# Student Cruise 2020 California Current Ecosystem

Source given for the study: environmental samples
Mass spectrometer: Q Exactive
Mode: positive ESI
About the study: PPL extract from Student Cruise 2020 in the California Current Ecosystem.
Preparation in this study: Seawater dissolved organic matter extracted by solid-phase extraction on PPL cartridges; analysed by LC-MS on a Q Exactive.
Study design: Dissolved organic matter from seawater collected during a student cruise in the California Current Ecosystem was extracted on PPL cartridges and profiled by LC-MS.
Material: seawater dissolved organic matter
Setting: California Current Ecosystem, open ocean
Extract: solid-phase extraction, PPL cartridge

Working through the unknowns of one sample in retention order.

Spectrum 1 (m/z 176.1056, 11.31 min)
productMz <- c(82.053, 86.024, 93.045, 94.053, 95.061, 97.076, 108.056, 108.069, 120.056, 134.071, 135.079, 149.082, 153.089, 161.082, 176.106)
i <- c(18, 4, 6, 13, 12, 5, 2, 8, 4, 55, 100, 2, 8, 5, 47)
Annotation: Low-mass fragments fit 161.082 C8H9N4+, 134.071 C7H8N3+.

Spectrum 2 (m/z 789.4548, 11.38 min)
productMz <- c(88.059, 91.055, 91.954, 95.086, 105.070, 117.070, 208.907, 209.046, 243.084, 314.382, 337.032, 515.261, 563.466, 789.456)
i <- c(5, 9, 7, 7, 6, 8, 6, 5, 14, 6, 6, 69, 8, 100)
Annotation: Low-mass fragments fit 117.070 C9H9+, 105.070 C8H9+, 95.086 C7H11+, 91.055 C7H7+.

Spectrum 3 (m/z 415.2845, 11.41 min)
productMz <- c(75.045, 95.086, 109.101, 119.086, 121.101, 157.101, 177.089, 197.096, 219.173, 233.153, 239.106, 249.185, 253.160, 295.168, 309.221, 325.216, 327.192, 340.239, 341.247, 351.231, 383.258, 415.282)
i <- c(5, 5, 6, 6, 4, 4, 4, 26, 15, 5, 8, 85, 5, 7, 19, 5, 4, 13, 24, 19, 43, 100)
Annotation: Low-mass fragments fit 119.086 C9H11+, 109.101 C8H13+, 95.086 C7H11+, 75.045 C3H7O2+.

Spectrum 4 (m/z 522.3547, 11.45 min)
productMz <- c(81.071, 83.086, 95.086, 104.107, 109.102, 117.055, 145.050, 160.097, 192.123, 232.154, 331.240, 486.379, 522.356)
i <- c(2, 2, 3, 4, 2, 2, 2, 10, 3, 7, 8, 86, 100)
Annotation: Neutral losses: HCl to 486.379. Low-mass fragments fit 160.097 C7H14NO3+, 104.107 C5H14NO+.

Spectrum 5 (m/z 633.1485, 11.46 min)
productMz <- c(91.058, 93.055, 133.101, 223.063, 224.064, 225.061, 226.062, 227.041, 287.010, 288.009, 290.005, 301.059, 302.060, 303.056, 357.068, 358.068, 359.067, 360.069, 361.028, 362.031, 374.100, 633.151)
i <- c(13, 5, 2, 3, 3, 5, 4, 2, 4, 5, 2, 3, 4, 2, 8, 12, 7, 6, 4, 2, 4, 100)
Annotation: Low-mass fragments fit 133.101 C10H13+, 93.055 C3H9O3+.

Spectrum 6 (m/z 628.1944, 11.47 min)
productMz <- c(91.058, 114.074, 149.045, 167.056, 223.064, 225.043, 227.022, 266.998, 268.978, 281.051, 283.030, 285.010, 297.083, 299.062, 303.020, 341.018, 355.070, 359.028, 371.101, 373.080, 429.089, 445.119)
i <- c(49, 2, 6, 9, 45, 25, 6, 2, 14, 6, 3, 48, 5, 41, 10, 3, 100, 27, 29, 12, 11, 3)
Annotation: Reads as siloxane background ion. Estimated probability 0.95.

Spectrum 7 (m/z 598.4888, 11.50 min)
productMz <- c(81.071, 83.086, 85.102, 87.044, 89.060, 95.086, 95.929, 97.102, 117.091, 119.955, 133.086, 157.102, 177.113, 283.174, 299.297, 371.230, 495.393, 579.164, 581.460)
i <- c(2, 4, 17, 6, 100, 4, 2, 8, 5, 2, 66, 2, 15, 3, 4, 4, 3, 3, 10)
annotation <- c(NA, "C6H11+", "C6H13+", "C4H7O2+", NA, "C7H11+", NA, "C7H13+", "C6H13O2+", NA, NA, NA, NA, NA, NA, "C16H35O9+", NA, NA, NA)
Annotation: Tentatively CCCCCCCCCCCCCCCOCCOCCOCCOCCOCCOCCOCCOCCO or a related isomer (C31H64O9, [M+NH4]+). Likely class: Organooxygen compounds. Estimated probability 0.68.
Structure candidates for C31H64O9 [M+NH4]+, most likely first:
- 0.68 CCCCCCCCCCCCCCCOCCOCCOCCOCCOCCOCCOCCOCCO
- 0.32 none of these

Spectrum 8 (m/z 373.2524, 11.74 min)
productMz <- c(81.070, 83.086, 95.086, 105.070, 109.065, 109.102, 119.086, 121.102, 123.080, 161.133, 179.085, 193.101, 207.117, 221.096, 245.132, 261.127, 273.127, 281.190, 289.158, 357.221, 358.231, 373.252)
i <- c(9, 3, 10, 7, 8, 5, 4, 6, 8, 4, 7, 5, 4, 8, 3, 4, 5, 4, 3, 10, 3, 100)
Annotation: Candidate ion formulas, none certain: C27H33O+ 0.79; C19H37N2O3S+ 0.10. Under C27H33O+: assigned ions: 357.221 C26H29O+, 281.190 C20H25O+, 273.127 C20H17O+, 221.096 C16H13O+, 207.117 C16H15+, 193.101 C15H13+, 179.085 C14H11+, 161.133 C12H17+, 123.080 C8H11O+, 121.102 C9H13+, 119.086 C9H11+, 109.102 C8H13+, 109.065 C7H9O+, 105.070 C8H9+, 95.086 C7H11+, 83.086 C6H11+, 81.070 C6H9+.

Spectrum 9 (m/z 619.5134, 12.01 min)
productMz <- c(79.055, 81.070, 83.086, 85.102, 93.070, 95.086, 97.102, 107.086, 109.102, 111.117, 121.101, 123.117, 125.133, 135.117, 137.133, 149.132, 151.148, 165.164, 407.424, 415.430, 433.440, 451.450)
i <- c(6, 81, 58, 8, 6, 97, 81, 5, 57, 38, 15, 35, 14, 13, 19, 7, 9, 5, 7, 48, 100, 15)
annotation <- c("C6H7+", "C6H9+", "C6H11+", "C6H13+", "C7H9+", "C7H11+", "C7H13+", "C8H11+", "C8H13+", "C8H15+", "C9H13+", "C9H15+", "C9H17+", "C10H15+", "C10H17+", "C11H17+", "C11H19+", "C12H21+", NA, NA, NA, NA)
Annotation: C35H71O8+; most likely C35H70O8 as [M+H]+. No structure assigned. Estimated probability 0.99.

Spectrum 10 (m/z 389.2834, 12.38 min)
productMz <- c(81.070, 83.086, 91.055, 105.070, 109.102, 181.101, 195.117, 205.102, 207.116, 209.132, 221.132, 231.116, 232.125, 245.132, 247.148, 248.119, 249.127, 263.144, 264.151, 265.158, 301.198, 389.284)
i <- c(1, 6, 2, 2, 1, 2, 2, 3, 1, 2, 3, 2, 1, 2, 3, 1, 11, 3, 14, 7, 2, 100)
annotation <- c("C6H9+", "C6H11+", "C7H7+", "C8H9+", "C8H13+", "C14H13+", "C15H15+", "C16H13+", NA, "C16H17+", "C17H17+", NA, "C18H16+•", "C19H17+", NA, NA, "C18H17O+", "C19H19O+", "C19H20O+•", NA, NA, "C28H37O+ precursor")
Annotation: C28H37O+; most likely C28H36O as [M+H]+. No structure assigned. Estimated probability 0.85.
Structure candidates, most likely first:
- 0.14 CC(C)C(C)C=CC(C)C1CC=C2C3=C(C=CC21C)C1(C)CCC(=O)C=C1C=C3 as [M+H]+ (in silico)
- 0.03 Colletosterol A, CC(C)C(C)C=CC(C)C1CC(=O)C2=C3C=CC4=CC(O)CCC4(C)C3(O)CCC21C as [M+H-2H2O]+
- 0.83 none of these

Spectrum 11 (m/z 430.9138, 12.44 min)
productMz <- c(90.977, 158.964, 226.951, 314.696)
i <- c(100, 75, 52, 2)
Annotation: Reads as salt cluster ion (C6H6O12Na7+). Estimated probability 0.84.

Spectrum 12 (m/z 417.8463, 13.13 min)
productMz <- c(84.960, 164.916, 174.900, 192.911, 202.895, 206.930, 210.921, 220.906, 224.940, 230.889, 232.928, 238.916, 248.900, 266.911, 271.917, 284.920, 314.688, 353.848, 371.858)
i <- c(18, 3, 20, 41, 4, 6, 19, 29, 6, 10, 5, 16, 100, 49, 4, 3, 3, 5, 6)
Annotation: Reads as inorganic or metal-containing ion. Estimated probability 0.80.

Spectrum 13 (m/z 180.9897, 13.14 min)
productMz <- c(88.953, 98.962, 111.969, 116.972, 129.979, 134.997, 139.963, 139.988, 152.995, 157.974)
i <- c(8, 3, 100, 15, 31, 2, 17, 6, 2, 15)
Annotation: Reads as inorganic or metal-containing ion. Estimated probability 0.80.

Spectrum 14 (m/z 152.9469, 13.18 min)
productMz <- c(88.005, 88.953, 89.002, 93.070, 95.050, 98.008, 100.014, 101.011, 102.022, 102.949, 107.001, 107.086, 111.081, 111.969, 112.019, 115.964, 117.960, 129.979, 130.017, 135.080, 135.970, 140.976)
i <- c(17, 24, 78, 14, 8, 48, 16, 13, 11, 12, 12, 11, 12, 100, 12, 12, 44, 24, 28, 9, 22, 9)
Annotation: Unassigned.

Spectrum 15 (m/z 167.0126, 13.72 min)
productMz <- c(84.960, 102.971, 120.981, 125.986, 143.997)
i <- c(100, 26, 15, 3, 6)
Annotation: Reads as inorganic or metal-containing ion. Estimated probability 0.80.

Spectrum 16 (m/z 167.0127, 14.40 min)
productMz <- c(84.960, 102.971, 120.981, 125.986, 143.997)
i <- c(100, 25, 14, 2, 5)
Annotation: Reads as inorganic or metal-containing ion. Estimated probability 0.80.
